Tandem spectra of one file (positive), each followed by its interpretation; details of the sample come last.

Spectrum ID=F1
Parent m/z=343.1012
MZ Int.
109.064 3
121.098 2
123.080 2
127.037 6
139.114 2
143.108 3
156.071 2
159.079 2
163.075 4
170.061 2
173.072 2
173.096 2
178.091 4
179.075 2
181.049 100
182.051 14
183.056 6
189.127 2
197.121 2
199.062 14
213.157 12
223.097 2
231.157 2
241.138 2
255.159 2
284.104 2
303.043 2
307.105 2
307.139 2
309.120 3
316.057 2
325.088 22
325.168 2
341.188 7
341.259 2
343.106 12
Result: Likely formula C15H18O9 ([M+H]+, ion C15H19O9+). This scan alone may not settle the call. Confidence 0.78. Retention 167 s.
Peak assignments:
  181.049 = C9H9O4+

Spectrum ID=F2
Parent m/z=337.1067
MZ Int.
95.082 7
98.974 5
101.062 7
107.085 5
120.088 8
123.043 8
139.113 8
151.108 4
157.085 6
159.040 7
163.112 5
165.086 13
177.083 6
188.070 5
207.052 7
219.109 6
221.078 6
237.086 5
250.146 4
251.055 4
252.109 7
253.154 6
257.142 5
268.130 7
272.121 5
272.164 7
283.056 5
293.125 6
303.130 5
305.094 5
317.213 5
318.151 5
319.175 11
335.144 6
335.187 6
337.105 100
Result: Ion formula probably C18H18NaO5+. This ion alone may not settle the call. Retention 171 s.

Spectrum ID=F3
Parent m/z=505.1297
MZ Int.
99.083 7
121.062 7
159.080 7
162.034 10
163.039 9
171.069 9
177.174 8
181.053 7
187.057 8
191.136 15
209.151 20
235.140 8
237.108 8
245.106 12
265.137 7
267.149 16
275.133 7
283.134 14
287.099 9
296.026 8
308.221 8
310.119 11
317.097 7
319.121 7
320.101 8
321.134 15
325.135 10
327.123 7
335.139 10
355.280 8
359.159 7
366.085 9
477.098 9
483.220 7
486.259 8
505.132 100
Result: Ion formula probably C22H26NaO12+. This scan alone may not settle the call. Retention 173 s.

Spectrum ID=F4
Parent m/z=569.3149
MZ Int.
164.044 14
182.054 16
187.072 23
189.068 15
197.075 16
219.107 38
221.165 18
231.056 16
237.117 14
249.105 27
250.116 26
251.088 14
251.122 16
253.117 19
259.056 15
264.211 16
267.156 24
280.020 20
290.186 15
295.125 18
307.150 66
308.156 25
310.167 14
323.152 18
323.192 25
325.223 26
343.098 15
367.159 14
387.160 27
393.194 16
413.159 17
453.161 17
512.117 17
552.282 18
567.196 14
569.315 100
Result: Composition C24H50NaO13+; not identified further. This ion alone may not settle the call. Retention 173 s.

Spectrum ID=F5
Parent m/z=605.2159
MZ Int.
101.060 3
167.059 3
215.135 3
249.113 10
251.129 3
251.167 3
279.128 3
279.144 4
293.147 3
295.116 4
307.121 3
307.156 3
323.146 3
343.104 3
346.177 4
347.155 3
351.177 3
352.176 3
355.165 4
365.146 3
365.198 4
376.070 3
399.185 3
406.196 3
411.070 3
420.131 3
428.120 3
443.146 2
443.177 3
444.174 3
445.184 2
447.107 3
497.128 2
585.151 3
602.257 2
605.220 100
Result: [M+Na]+ of C28H38O13; a weak lead is Lyoniresinol 9'-glucoside, COc1cc(C2c3c(cc(OC)c(O)c3OC)CC(CO)C2COC2OC(CO)C(O)C(O)C2O)cc(OC)c1O or something close to it. This scan alone may not settle the call. Confidence 0.51. Retention 164 s.
Peak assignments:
  605.220 = C28H38NaO13+ (precursor)
  447.107 = C16H24NaO13+
  443.177 = C17H31O13+
  399.185 = C16H31O11+
  365.198 = C20H29O6+
  365.146 = C15H25O10+
  347.155 = C12H27O11+
  343.104 = C15H19O9+
  279.144 = C12H23O7+
  251.129 = C14H19O4+
  249.113 = C14H17O4+
  101.060 = C5H9O2+
Candidates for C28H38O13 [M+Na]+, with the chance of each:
  Lyoniresinol 9'-glucoside, COc1cc(C2c3c(cc(OC)c(O)c3OC)CC(CO)C2COC2OC(CO)C(O)C(O)C2O)cc(OC)c1O, p=51%
  COc1cc(C2c3c(cc(OC)c(OC)c3O)CC(CO)C2COC2OC(CO)C(O)C(O)C2O)cc(OC)c1O, p=5%
  Lyoniresinol 9-glucoside, COc1cc(C2c3c(cc(OC)c(O)c3OC)CC(COC3OC(CO)C(O)C(O)C3O)C2CO)cc(OC)c1O, p=5%
  not listed, p=39%

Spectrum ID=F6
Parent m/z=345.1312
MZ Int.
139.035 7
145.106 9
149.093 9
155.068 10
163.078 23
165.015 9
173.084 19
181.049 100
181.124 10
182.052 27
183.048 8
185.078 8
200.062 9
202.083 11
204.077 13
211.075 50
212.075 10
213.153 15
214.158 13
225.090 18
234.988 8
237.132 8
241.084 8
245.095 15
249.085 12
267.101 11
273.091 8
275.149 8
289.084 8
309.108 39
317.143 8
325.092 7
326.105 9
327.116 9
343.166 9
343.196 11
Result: Likely formula C19H20O6 ([M+H]+, ion C19H21O6+). This scan alone may not settle the call. Confidence 0.72. Retention 164 s.
Peak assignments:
  273.091 = C19H13O2+
  267.101 = C17H15O3+
  245.095 = C18H13O+
  241.084 = C15H13O3+
  225.090 = C15H13O2+
  211.075 = C14H11O2+
  181.049 = C9H9O4+

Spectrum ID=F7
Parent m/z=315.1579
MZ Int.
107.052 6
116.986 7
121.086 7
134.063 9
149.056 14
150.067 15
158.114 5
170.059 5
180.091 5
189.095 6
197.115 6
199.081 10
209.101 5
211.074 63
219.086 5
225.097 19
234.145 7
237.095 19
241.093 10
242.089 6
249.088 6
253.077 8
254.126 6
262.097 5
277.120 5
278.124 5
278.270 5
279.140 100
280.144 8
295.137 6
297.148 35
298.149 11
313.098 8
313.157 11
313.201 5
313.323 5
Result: Likely formula C19H22O4 ([M+H]+, ion C19H23O4+). Retention 163 s.

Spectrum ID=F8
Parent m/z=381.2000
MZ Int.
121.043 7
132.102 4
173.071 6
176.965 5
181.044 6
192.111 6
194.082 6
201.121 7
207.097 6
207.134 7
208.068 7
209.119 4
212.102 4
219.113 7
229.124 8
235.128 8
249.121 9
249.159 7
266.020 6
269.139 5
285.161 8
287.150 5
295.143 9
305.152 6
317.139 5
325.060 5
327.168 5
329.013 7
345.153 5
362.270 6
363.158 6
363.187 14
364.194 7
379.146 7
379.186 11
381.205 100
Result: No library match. No formula scored well. Precursor loses H2O to 363.187, 3 H2O to 327.168, C5H8O4 to 249.159. Retention 164 s.

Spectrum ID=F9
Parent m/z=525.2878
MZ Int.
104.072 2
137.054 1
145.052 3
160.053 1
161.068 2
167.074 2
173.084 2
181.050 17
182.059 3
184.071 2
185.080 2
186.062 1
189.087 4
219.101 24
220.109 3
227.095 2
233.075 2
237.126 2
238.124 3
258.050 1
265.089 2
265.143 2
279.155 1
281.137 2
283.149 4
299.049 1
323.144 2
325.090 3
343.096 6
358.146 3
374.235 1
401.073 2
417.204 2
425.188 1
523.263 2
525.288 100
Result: Likely undecaethylene glycol, OCCOCCOCCOCCOCCOCCOCCOCCOCCOCCOCCO (C22H46O12, [M+Na]+). Likely class: Organooxygen compounds. This ion alone may not settle the call. Confidence 0.76. Retention 166 s.
Peak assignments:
  525.288 = C22H46NaO12+ (precursor)
  265.089 = C8H18NaO8+
  219.101 = C13H15O3+
  185.080 = C9H13O4+
  181.050 = C9H9O4+

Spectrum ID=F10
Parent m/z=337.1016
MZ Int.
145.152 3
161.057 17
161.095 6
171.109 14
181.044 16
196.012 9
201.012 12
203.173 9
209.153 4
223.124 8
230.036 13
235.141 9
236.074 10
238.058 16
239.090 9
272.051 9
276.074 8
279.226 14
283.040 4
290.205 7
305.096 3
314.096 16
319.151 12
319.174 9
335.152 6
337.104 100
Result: Ion formula probably C18H18NaO5+. This ion alone may not settle the call. Retention 165 s.

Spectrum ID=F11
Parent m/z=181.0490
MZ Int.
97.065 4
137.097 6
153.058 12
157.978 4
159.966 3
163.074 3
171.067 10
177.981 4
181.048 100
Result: Ion formula probably C9H9O4+. Retention 165 s.

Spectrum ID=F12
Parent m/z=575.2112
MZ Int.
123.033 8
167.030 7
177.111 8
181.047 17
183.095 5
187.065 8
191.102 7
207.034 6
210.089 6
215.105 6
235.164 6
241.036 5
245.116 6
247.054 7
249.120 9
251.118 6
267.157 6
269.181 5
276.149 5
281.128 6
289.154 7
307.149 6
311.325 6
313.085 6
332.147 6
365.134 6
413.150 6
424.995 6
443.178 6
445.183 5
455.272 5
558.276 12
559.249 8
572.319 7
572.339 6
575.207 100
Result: Ion formula probably C27H36NaO12+. This scan alone may not settle the call. Retention 171 s.

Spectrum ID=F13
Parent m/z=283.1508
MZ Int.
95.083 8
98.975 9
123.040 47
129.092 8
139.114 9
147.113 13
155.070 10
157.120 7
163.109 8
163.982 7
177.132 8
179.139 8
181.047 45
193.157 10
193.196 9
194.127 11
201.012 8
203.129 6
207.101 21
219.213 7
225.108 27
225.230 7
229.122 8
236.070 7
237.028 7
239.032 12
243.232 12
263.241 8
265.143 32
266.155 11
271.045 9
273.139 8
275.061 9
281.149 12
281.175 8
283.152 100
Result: Ion formula probably C15H23O5+. This scan alone may not settle the call. Retention 172 s.

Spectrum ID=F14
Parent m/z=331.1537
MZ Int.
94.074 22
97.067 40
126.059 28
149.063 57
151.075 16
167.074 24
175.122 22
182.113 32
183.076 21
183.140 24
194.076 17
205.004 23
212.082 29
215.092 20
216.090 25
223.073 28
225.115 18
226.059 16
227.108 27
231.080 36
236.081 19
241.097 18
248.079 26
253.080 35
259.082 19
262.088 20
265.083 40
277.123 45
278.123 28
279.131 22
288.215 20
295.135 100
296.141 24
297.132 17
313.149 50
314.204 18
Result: Likely formula C19H22O5 ([M+H]+, ion C19H23O5+). Much of the strong signal is not assigned to this ion. Retention 175 s.

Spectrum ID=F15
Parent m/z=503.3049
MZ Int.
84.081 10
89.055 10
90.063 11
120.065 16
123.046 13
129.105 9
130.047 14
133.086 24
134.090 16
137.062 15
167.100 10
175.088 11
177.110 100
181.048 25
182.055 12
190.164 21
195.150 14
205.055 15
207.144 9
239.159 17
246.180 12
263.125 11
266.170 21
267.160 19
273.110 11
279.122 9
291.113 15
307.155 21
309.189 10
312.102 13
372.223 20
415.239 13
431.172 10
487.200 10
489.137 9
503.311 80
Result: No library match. No formula scored well. Small ions: 120.065 C4H10NO3+, 84.081 C5H10N+. Retention 166 s.

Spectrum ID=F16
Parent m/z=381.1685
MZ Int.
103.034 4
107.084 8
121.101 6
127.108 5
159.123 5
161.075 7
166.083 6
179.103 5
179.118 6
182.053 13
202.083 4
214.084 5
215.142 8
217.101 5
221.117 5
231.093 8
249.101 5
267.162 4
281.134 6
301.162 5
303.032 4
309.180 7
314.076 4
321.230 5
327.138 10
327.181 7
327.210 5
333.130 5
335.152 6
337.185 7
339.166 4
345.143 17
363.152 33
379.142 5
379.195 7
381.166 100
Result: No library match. No formula scored well. Precursor loses 3 H2O to 327.138. Small ions: 121.101 C9H13+. Retention 168 s.

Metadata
Organism: Homo sapiens
Instrument: maXis
Preparation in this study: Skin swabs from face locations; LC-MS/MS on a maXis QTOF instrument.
Treatment: Colgate facial cleanser
Material: facial skin swab
Time: day 1, 24 hours after first use
Dataset: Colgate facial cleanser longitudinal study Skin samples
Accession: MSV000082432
